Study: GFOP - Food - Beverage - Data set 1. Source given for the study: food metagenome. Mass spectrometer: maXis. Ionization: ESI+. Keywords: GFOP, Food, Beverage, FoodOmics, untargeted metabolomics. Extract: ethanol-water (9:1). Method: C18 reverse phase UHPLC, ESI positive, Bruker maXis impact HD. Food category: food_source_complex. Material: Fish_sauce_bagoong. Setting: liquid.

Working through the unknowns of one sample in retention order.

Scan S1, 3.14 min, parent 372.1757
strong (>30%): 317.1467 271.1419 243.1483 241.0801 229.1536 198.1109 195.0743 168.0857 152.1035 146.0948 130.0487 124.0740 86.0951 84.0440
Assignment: Fragments with one fitting formula: 86.0951 C5H12N+, 84.0440 C4H6NO+. Often a marker: 86.0951 (leucine or isoleucine immonium), 84.0440 (glutamate or glutamine fragment); isomers are possible. Formula: undetermined. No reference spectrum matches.

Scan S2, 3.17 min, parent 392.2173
strong (>30%): 392.2170 [C20H30N3O5+ (precursor)] 140.0682 [C7H10NO2+]
medium (5-30%): 390.1654 245.1482 [C11H21N2O4+ (loss of C9H9NO)] 209.0493 120.0795 [C8H10N+] 100.0743 [C5H10NO+] 70.0638 [C4H8N+]
weak (<5%): 333.1470 243.1136 [C19H15+ (loss of CH15N3O5)] 176.0684 [C10H10NO2+] 168.0633 [C8H10NO3+] 158.0778 110.0678
Assignment: Tentatively Ile-Pro-Tyr, CCC(C)C(N)C(=O)N1CCCC1C(=O)NC(Cc1ccc(O)cc1)C(=O)O or a related isomer (C20H29N3O5, [M+H]+). This scan alone may not settle the call. Estimated probability 0.52.
Structure candidates for C20H29N3O5 [M+H]+, most likely first: Ile-Pro-Tyr, CCC(C)C(N)C(=O)N1CCCC1C(=O)NC(Cc1ccc(O)cc1)C(=O)O, p=0.09; Leu-Pro-Tyr, CC(C)CC(N)C(=O)N1CCCC1C(=O)NC(Cc1ccc(O)cc1)C(=O)O, p=0.03; not listed, p=0.88

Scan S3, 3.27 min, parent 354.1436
strong (>30%): 281.1275 [C17H17N2O2+ (loss of C2H3NO2)] 279.1114 [C17H15N2O2+ (loss of C2H5NO2)] 249.1011 [C16H13N2O+ (loss of C3H7NO3)] 225.0860 [C10H13N2O4+ (loss of C9H7N)] 163.0839 [C9H11N2O+ (loss of C10H9NO3)] 152.0681 [C8H10NO2+] 150.0526 [C8H8NO2+] 134.0584 [C8H8NO+] 130.0630 [C9H8N+]
medium (5-30%): 280.1200 275.1172 [C18H15N2O+ (loss of CH5NO3)] 267.1100 [C16H15N2O2+ (loss of C3H5NO2)] 263.1158 [C17H15N2O+ (loss of C2H5NO3)] 207.0765
Assignment: Tentative composition C19H20N3O4+. Estimated probability 0.53.
Structure candidates for C19H19N3O4 [M+H]+, most likely first: Cc1ncc(CO)c(C2NC(C(=O)O)Cc3c2[nH]c2ccccc32)c1O, p=0.50; not listed, p=0.50

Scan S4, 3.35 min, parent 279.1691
strong (>30%): 120.0792 [C8H10N+ (loss of C7H13NO3)]
medium (5-30%): 186.0902 [C12H12NO+ (loss of C3H11NO2)] 166.0844 [C9H12NO2+ (loss of C6H11NO)] 121.0827 103.0538 [C8H7+ (loss of C7H16N2O3)] 84.0439 [C4H6NO+ (loss of C11H17NO2)]
weak (<5%): 231.1111
Assignment: Tentatively H-Phe-Leu-OH, CC(C)CC(NC(=O)C(N)Cc1ccccc1)C(=O)O or a related isomer (C15H22N2O3, [M+H]+). Estimated probability 0.53.

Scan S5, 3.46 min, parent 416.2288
strong (>30%): 416.2309 216.1206 [C10H18NO4+] 202.1060 [C9H16NO4+] 188.0684 [C11H10NO2+]
medium (5-30%): 356.1599 229.1512 169.0942 159.0899 159.0654 146.0576 [C9H8NO+] 145.0473 [C6H9O4+] 130.0630 [C9H8N+] 124.0747 [C7H10NO+] 123.1145 [C9H15+]
Assignment: Likely formula C20H33NO8 ([M+H]+, ion C20H34NO8+). This scan alone may not settle the call. Estimated probability 0.79.

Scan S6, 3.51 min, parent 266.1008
strong (>30%): 120.0792 [C8H10N+ (loss of C5H6O5)]
medium (5-30%): 202.0847 [C12H12NO2+ (loss of CH2O2 + H2O)] 174.0884 [C11H12NO+ (loss of C2H4O4)] 121.0815 103.0528 [C8H7+ (loss of C5H9NO5)] 101.0216 [C4H5O3+ (loss of C9H11NO2)]
weak (<5%): 184.0753 [C12H10NO+ (loss of CH6O4)] 156.0779 131.0453
Assignment: [M+H]+ of C13H15NO5; best candidate, uncertain: N-succinyl-phenylalanine, O=C(O)CCC(=O)NC(Cc1ccccc1)C(=O)O. Likely class: Carboxylic acids and derivatives. Estimated probability 0.62.
Structure candidates for C13H15NO5 [M+H]+, most likely first: N-succinyl-phenylalanine, O=C(O)CCC(=O)NC(Cc1ccccc1)C(=O)O, p=0.62; not listed, p=0.38

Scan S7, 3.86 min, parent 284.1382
strong (>30%): 239.1727 130.0635 [C9H8N+ (loss of C7H10N2O2)]
medium (5-30%): 193.1696 170.0583 [C11H8NO+ (loss of C5H10N2O)] 144.0770 131.0652
weak (<5%): 171.0647 156.0754 [C6H10N3O2+ (loss of C10H8)] 108.0805 [C7H10N+ (loss of C9H8N2O2)] 86.0979
Assignment: Tentative composition C16H18N3O2+. Estimated probability 0.68.

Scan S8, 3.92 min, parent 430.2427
strong (>30%): 216.1212 [C10H18NO4+]
medium (5-30%): 430.2428 [C21H36NO8+ (precursor)] 242.1405 217.1227 176.0886 [C7H14NO4+] 159.0627 [C7H11O4+] 123.1163 [C9H15+] 115.0371 [C5H7O3+] 99.0440 [C5H7O2+]
weak (<5%): 188.0661 140.0677 124.1176 102.0904
Assignment: Likely COC(=O)CCC(=O)OCCN1C(C)(C)CC(OC(=O)CCC(=O)OC)CC1(C)C (C21H35NO8, [M+H]+). Estimated probability 0.78.
Structure candidates for C21H35NO8 [M+H]+, most likely first: COC(=O)CCC(=O)OCCN1C(C)(C)CC(OC(=O)CCC(=O)OC)CC1(C)C, p=0.78; not listed, p=0.22
